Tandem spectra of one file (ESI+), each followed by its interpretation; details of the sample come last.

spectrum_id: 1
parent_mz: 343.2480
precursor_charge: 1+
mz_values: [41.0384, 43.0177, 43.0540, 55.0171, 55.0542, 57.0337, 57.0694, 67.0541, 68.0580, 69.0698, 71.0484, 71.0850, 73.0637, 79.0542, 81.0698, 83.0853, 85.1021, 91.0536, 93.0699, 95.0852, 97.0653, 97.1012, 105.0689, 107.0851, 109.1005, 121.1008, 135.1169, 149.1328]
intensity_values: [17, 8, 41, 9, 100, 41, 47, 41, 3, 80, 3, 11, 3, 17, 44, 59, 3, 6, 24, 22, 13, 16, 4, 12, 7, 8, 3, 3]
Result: C19H35O5+; most likely C19H34O5 as [M+H]+. No structure assigned. A better scan would help confirm this. RT 127 s.
Peak assignments: 41.0384 C3H5+ | 43.0177 C2H3O+ | 43.0540 C3H7+ | 55.0171 C3H3O+ | 55.0542 C4H7+ | 57.0337 C3H5O+ | 57.0694 C4H9+ | 67.0541 C5H7+ | 69.0698 C5H9+ | 71.0850 C5H11+ | 79.0542 C6H7+ | 81.0698 C6H9+ | 83.0853 C6H11+ | 91.0536 C7H7+ | 93.0699 C7H9+ | 95.0852 C7H11+ | 97.0653 C6H9O+ | 97.1012 C7H13+ | 105.0689 C8H9+ | 107.0851 C8H11+ | 109.1005 C8H13+ | 121.1008 C9H13+

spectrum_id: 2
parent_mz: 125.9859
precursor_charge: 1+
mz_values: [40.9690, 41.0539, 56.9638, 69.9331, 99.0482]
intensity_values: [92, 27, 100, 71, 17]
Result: Reads as inorganic or metal-containing ion. A better scan would help confirm this. RT 129 s.

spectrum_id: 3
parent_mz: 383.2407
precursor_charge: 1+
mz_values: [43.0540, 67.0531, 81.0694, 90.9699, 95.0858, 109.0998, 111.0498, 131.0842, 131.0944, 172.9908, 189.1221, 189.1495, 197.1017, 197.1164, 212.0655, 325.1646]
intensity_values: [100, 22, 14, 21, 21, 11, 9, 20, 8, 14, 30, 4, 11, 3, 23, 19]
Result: A weak lead: MG 16:1;O2, C19H36O6, [M+Na]+. This ion alone may not settle the call. RT 130 s.
Peak assignments: 43.0540 C3H7+ | 67.0531 C5H7+ | 81.0694 C6H9+ | 95.0858 C7H11+ | 109.0998 C8H13+ | 131.0842 C10H11+ | 197.1017 C7H17O6+

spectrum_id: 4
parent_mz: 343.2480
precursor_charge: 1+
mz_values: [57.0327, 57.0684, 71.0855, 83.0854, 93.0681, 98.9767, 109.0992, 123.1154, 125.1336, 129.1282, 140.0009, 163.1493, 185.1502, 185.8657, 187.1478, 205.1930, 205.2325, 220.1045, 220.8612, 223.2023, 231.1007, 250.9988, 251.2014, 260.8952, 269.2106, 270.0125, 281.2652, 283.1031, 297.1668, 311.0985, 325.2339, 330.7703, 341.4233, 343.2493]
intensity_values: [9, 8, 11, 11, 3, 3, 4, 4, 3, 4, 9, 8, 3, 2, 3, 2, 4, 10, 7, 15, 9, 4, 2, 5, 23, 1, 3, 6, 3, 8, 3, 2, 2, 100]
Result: Best ion formula, uncertain: C19H35O5+. RT 130 s.

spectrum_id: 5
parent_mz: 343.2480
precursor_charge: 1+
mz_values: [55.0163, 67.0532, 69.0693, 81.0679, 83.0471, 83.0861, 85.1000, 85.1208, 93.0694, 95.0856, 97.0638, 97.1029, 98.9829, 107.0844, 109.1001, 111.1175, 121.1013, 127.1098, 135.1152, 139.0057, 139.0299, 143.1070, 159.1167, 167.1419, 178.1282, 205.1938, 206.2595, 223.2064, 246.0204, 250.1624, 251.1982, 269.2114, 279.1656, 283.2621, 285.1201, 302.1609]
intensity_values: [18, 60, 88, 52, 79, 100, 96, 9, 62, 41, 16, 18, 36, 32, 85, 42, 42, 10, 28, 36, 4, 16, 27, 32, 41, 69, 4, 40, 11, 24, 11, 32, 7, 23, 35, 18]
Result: C19H35O5+; most likely C19H34O5 as [M+H]+. No structure assigned. A better scan would help confirm this. RT 130 s.
Peak assignments: 67.0532 C5H7+ | 69.0693 C5H9+ | 83.0861 C6H11+ | 85.1000 C6H13+ | 93.0694 C7H9+ | 95.0856 C7H11+ | 97.0638 C6H9O+ | 107.0844 C8H11+ | 109.1001 C8H13+ | 111.1175 C8H15+ | 121.1013 C9H13+ | 143.1070 C8H15O2+ | 159.1167 C12H15+ | 167.1419 C11H19O+ | 205.1938 C15H25+ | 223.2064 C15H27O+ | 251.1982 C16H27O2+ (C3H8O3 lost) | 269.2114 C16H29O3+ (C3H6O2 lost)

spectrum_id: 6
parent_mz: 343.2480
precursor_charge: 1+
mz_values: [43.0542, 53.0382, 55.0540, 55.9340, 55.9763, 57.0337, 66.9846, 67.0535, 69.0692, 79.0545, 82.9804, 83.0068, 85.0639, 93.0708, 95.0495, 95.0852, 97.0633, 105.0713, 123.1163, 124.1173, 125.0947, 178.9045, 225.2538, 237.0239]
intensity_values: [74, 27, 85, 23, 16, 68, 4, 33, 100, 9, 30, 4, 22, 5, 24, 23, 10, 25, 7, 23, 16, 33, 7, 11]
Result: Best ion formula, uncertain: C19H35O5+. RT 131 s.
Peak assignments: 43.0542 C3H7+ | 53.0382 C4H5+ | 55.0540 C4H7+ | 57.0337 C3H5O+ | 67.0535 C5H7+ | 69.0692 C5H9+ | 79.0545 C6H7+ | 85.0639 C5H9O+ | 93.0708 C7H9+ | 95.0495 C6H7O+ | 95.0852 C7H11+ | 97.0633 C6H9O+ | 123.1163 C9H15+ | 125.0947 C8H13O+

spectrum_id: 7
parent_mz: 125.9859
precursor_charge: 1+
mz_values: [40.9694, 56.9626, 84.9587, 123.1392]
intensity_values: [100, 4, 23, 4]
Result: Reads as inorganic or metal-containing ion. RT 132 s.

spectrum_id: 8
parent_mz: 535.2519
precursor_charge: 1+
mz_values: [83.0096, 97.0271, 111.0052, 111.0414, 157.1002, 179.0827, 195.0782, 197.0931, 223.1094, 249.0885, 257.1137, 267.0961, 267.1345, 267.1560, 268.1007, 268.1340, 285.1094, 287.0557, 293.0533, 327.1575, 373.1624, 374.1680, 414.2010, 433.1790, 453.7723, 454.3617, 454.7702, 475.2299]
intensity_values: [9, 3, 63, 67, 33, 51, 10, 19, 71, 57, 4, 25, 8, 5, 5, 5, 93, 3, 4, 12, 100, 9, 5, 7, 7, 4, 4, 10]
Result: Small ions: 157.1002 C12H13+. Formula candidates: C26H40NaO10+ 0.15. RT 134 s.

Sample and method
Source: Thapsia garganica
Preparation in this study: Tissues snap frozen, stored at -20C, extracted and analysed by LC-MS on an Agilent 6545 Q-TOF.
Study: Thapsia Chemical Defense
